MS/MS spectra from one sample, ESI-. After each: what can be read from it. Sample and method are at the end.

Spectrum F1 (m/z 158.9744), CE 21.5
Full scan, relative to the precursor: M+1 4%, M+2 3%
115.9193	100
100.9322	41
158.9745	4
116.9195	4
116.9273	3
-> Likely inorganic or metal-containing ion. Estimated probability 0.80. tR 2.5 min.

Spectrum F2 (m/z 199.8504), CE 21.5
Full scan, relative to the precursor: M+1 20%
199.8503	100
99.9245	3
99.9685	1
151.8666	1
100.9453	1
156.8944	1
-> Likely inorganic or metal-containing ion. Estimated probability 0.65. tR 2.6 min.

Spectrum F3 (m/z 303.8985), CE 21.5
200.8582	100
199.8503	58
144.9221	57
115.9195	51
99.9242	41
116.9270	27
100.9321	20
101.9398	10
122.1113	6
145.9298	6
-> Likely inorganic or metal-containing ion. Estimated probability 0.80. tR 2.5 min.

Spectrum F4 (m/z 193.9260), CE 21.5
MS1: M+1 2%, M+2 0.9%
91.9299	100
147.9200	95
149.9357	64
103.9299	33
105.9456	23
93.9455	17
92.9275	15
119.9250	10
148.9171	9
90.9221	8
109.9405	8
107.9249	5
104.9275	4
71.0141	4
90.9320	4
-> Likely inorganic or metal-containing ion. Estimated probability 0.80. tR 2.5 min.

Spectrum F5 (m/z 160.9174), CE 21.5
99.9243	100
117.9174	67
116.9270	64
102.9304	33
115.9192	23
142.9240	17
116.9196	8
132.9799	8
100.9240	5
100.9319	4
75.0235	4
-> Likely inorganic or metal-containing ion. Estimated probability 0.80. The spectrum may be mixed. tR 2.5 min.

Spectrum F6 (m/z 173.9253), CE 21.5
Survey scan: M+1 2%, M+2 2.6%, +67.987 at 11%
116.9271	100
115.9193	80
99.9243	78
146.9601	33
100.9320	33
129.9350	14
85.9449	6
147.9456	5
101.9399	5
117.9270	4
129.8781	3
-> Likely inorganic or metal-containing ion. Estimated probability 0.80. tR 2.5 min.

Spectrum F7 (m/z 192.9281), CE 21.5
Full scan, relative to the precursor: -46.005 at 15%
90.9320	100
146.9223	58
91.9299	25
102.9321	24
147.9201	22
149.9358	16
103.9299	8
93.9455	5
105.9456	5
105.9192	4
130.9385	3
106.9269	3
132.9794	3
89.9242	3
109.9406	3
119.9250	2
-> Likely inorganic or metal-containing ion. Estimated probability 0.80. tR 2.6 min.

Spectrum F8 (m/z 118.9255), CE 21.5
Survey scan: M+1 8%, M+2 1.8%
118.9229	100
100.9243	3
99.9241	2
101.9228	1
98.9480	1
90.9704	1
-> Likely inorganic or metal-containing ion. Estimated probability 0.65. tR 2.6 min.

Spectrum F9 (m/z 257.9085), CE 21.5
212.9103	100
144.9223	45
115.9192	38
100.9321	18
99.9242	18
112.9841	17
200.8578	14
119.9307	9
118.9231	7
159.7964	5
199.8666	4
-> Likely inorganic or metal-containing ion. Estimated probability 0.80. tR 2.6 min.

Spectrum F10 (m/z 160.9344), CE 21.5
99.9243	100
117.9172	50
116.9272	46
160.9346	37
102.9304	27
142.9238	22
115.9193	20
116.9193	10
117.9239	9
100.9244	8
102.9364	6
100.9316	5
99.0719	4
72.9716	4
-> Likely inorganic or metal-containing ion. Estimated probability 0.80. The spectrum may be mixed. tR 2.6 min.

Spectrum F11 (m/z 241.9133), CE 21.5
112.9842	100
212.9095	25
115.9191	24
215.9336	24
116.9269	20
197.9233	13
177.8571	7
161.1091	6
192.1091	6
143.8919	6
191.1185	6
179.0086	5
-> Likely inorganic or metal-containing ion. Estimated probability 0.80. tR 2.5 min.

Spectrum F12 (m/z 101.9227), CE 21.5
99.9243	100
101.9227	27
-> Likely inorganic or metal-containing ion. This scan alone may not settle the call. Estimated probability 0.78. The spectrum may be mixed. tR 2.5 min.

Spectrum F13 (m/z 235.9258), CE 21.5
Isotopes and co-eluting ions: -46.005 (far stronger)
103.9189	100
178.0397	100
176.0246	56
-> Likely inorganic or metal-containing ion. This scan alone may not settle the call. Estimated probability 0.78. tR 2.6 min.

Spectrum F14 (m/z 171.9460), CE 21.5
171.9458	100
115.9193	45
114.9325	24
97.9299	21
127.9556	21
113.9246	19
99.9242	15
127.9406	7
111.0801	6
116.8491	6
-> Likely inorganic or metal-containing ion. Estimated probability 0.80. tR 2.6 min.

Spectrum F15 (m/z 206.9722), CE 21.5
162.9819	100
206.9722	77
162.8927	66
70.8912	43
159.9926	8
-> Likely inorganic or metal-containing ion. This scan alone may not settle the call. Estimated probability 0.78. tR 2.6 min.

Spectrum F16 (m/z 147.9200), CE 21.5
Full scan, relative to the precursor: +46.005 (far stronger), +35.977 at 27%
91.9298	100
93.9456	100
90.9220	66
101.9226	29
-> Likely inorganic or metal-containing ion. Estimated probability 0.80. tR 2.6 min.

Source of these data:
Organism: Solanum lycopersicum
Instrument: Thermo Q Exactive Plus Orbitrap
Study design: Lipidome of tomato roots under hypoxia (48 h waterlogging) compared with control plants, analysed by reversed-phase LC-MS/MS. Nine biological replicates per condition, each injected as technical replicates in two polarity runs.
Material: roots
Treatment: hypoxia (48 h waterlogging)
Method: C30 reversed phase, negative mode
Extract: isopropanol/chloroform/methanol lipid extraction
Strain: Moneymaker
Title: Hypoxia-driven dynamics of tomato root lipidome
